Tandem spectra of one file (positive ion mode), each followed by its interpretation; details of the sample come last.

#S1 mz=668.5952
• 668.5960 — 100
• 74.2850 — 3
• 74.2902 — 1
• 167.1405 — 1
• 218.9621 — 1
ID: Composition C42H79NNaO3+; not identified further. Another ion of the same compound would help confirm this. Elutes at 6.9 min. Energy setting: 30.

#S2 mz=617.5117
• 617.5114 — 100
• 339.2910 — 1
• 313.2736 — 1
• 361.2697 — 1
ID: Composition C37H70NaO5+; not identified further. Elutes at 6.8 min. Energy setting: 30.

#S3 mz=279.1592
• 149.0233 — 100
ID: Tentatively Dibutyl phthalate, CCCCOC(=O)c1ccccc1C(=O)OCCCC or a related isomer (C16H22O4, [M+H]+). Likely class: Benzene and substituted derivatives. Elutes at 7.2 min. Energy setting: 30.
Assigned peaks: 149.0233 C8H5O3+
Candidates for C16H22O4 [M+H]+, with the chance of each: Dibutyl phthalate, CCCCOC(=O)c1ccccc1C(=O)OCCCC, p=0.44; Diisobutyl phthalate, CC(C)COC(=O)c1ccccc1C(=O)OCC(C)C, p=0.06; Octyl hydrogen phthalate, CCCCCCCCOC(=O)c1ccccc1C(=O)O, p=0.05; something else, p=0.45

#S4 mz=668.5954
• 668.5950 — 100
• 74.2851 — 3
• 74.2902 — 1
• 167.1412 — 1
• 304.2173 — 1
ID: Composition C42H79NNaO3+; not identified further. Another ion of the same compound would help confirm this. Elutes at 7.0 min. Energy setting: 30.

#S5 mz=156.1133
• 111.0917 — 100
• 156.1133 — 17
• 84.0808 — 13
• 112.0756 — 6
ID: C7H14N3O+; most likely C7H13N3O as [M+H]+. No structure assigned. Likely class: Carboxylic acids and derivatives. Elutes at 7.2 min. Energy setting: 30.
Assigned peaks: 84.0808 C5H10N+; 111.0917 C6H11N2+; 112.0756 C6H10NO+; 156.1133 C7H14N3O+ precursor

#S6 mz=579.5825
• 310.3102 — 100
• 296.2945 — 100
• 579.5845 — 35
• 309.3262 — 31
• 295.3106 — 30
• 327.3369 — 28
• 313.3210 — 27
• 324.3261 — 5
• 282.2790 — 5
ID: [M+H]+ of C37H74N2O2; probably N-[2-(heptadecanoylamino)ethyl]octadecanamide, CCCCCCCCCCCCCCCCCC(=O)NCCNC(=O)CCCCCCCCCCCCCCCC or a near isomer. Elutes at 6.8 min. Energy setting: 30.
Assigned peaks: 282.2790 C18H36NO+; 295.3106 C19H39N2+; 296.2945 C19H38NO+; 309.3262 C20H41N2+; 310.3102 C20H40NO+; 313.3210 C19H41N2O+; 324.3261 C21H42NO+; 327.3369 C20H43N2O+; 579.5845 C37H75N2O2+ precursor
Candidates for C37H74N2O2 [M+H]+, with the chance of each: N-[2-(heptadecanoylamino)ethyl]octadecanamide, CCCCCCCCCCCCCCCCCC(=O)NCCNC(=O)CCCCCCCCCCCCCCCC, p=0.74; something else, p=0.26

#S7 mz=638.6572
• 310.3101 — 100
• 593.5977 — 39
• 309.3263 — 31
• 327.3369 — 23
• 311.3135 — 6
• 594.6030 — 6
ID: Candidate ion formulas, none certain: C40H84N3O2+ 0.14. Elutes at 7.1 min. Energy setting: 30.

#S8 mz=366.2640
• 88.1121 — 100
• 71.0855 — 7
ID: Best ion formula, uncertain: C21H36NO4+. Elutes at 7.2 min. Energy setting: 30.
Assigned peaks: 71.0855 C5H11+; 88.1121 C5H14N+

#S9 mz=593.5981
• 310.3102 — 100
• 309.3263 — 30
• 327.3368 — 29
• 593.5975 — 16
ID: [M+H]+ of C38H76N2O2; probably CCCCCCCCCCCCCCCCCC(=O)NCCNC(=O)CCCCCCCCCCCCCCCCC or a near isomer. Elutes at 7.1 min. Energy setting: 30.
Assigned peaks: 309.3263 C20H41N2+; 310.3102 C20H40NO+; 327.3368 C20H43N2O+; 593.5975 C38H77N2O2+ precursor
Candidates for C38H76N2O2 [M+H]+, with the chance of each: CCCCCCCCCCCCCCCCCC(=O)NCCNC(=O)CCCCCCCCCCCCCCCCC, p=0.75; something else, p=0.25

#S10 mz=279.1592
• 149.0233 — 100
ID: Tentatively Dibutyl phthalate, CCCCOC(=O)c1ccccc1C(=O)OCCCC or a related isomer (C16H22O4, [M+H]+). Likely class: Benzene and substituted derivatives. Elutes at 6.7 min. Energy setting: 30.
Assigned peaks: 149.0233 C8H5O3+
Candidates for C16H22O4 [M+H]+, with the chance of each: Dibutyl phthalate, CCCCOC(=O)c1ccccc1C(=O)OCCCC, p=0.44; Diisobutyl phthalate, CC(C)COC(=O)c1ccccc1C(=O)OCC(C)C, p=0.06; Octyl hydrogen phthalate, CCCCCCCCOC(=O)c1ccccc1C(=O)O, p=0.05; something else, p=0.45

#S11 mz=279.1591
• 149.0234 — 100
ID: Tentatively Dibutyl phthalate, CCCCOC(=O)c1ccccc1C(=O)OCCCC or a related isomer (C16H22O4, [M+H]+). Elutes at 6.9 min. Energy setting: 30.
Assigned peaks: 149.0234 C8H5O3+
Candidates for C16H22O4 [M+H]+, with the chance of each: Dibutyl phthalate, CCCCOC(=O)c1ccccc1C(=O)OCCCC, p=0.44; Diisobutyl phthalate, CC(C)COC(=O)c1ccccc1C(=O)OCC(C)C, p=0.06; Octyl hydrogen phthalate, CCCCCCCCOC(=O)c1ccccc1C(=O)O, p=0.05; something else, p=0.45

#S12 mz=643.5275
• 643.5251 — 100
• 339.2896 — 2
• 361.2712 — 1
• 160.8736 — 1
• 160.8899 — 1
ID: C39H72NaO5+; most likely C39H72O5 as [M+Na]+. No structure assigned. Likely class: Glycerolipids. Elutes at 6.9 min. Energy setting: 30.
Assigned peaks: 339.2896 C21H39O3+; 361.2712 C21H38NaO3+; 643.5251 C39H72NaO5+ precursor

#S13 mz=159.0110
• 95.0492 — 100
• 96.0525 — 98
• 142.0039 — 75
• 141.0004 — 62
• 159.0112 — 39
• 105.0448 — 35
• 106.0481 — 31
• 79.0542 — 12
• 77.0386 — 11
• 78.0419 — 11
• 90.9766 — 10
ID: C6H6O3S, seen as [M+H]+; assigned to Benzenesulfonic acid, O=S(=O)(O)c1ccccc1. Much of the strong signal is not assigned to this ion. Elutes at 7.0 min. Energy setting: 30.

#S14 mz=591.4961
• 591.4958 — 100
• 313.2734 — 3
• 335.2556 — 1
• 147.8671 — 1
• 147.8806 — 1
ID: C35H68NaO5+; most likely C35H68O5 as [M+Na]+. No structure assigned. Elutes at 6.7 min. Energy setting: 30.
Assigned peaks: 313.2734 C19H37O3+; 335.2556 C19H36NaO3+; 591.4958 C35H68NaO5+ precursor

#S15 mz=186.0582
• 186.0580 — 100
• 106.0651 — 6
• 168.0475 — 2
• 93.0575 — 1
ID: Best ion formula, uncertain: C8H12NO2S+. This spectrum alone may not be enough to confirm it. Elutes at 7.0 min. Energy setting: 30.
Assigned peaks: 93.0575 C6H7N+•; 106.0651 C7H8N+; 168.0475 C8H10NOS+; 186.0580 C8H12NO2S+ precursor

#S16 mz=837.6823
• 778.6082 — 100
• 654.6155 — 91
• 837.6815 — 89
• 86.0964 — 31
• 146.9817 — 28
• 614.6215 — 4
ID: Probably SM 42:1;O2, C47H95N2O6P, as [M+Na]+. Elutes at 7.2 min. Energy setting: 30.
Assigned peaks: 86.0964 C5H12N+; 146.9817 C2H5NaO4P+; 654.6155 C42H81NNaO2+; 778.6082 C44H86NNaO6P+; 837.6815 C47H95N2NaO6P+ precursor

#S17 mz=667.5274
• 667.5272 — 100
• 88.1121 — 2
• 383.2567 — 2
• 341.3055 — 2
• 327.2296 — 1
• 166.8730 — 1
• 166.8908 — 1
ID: Best ion formula, uncertain: C41H72NaO5+. Elutes at 6.8 min. Energy setting: 30.
Assigned peaks: 327.2296 C20H32NaO2+; 341.3055 C21H41O3+; 383.2567 C23H36NaO3+; 667.5272 C41H72NaO5+ precursor

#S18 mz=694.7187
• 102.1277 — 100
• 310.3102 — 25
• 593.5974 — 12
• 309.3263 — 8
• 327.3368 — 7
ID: Candidate ion formulas, none certain: C44H92N3O2+ 0.78. Assuming C44H92N3O2+: fragments: 593.5974 C38H77N2O2+, 327.3368 C20H43N2O+, 310.3102 C20H40NO+, 309.3263 C20H41N2+, 102.1277 C6H16N+. Elutes at 7.1 min. Energy setting: 30.

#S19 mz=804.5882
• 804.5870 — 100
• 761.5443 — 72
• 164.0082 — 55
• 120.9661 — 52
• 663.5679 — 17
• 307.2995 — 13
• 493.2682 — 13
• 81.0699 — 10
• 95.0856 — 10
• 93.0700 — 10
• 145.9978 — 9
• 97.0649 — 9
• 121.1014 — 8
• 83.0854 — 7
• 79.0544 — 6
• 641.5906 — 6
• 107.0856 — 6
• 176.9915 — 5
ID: Best ion formula, uncertain: C45H84NNaO7P+. Likely class: Glycerophospholipids. Elutes at 6.9 min. Energy setting: 30.
Assigned peaks: 79.0544 C6H7+; 81.0699 C6H9+; 83.0854 C6H11+; 93.0700 C7H9+; 95.0856 C7H11+; 97.0649 C6H9O+; 107.0856 C8H11+; 121.1014 C9H13+; 145.9978 C2H6NNaO3P+; 164.0082 C2H8NNaO4P+; 176.9915 C3H7NaO5P+; 307.2995 C21H39O+; 493.2682 C25H43NaO6P+; 663.5679 C43H76NaO3+; 761.5443 C43H79NaO7P+; 804.5870 C45H84NNaO7P+ precursor

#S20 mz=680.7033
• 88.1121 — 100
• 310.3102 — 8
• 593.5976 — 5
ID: Candidate ion formulas, none certain: C43H90N3O2+ 0.63. Assuming C43H90N3O2+: main product ions: 593.5976 C38H77N2O2+, 310.3102 C20H40NO+, 88.1121 C5H14N+. Elutes at 7.1 min. Energy setting: 30.

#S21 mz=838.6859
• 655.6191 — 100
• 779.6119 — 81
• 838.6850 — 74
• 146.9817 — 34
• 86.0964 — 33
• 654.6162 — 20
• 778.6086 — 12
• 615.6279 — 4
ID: Probably SM 42:1;O2, C47H95N2O6P, as [M+Na]+. What was isolated is the M+1 isotope of that ion. Elutes at 7.2 min. Energy setting: 30.

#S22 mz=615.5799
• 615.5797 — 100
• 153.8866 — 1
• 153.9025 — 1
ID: Composition C38H76N2NaO2+; not identified further. Another ion of the same compound would help confirm this. Elutes at 7.1 min. Energy setting: 30.

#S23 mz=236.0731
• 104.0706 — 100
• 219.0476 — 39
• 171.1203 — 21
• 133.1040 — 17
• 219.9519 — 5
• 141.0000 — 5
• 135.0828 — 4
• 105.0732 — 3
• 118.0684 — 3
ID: Mass differences fit NH3 to 219.0476. Small ions: 104.0706 C4H10NO2+. Elutes at 7.0 min. Energy setting: 30.

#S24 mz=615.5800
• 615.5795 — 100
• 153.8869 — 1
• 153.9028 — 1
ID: Composition C38H76N2NaO2+; not identified further. Another ion of the same compound would help confirm this. Elutes at 7.0 min. Energy setting: 30.

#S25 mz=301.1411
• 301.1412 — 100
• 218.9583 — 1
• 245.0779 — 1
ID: Composition C16H22NaO4+; not identified further. Another ion of the same compound would help confirm this. Elutes at 7.1 min. Energy setting: 30.

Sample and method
Organism: Homo sapiens
Mass spectrometer: Thermo Q Exactive HF hybrid Orbitrap
Mass range: lowmz
Treatment: fatty acid supplementation
Time: 6 days
Genotype: HADHA mutant
Material: iPSC-derived cardiomyocytes
Method: reversed phase C18, positive mode
Data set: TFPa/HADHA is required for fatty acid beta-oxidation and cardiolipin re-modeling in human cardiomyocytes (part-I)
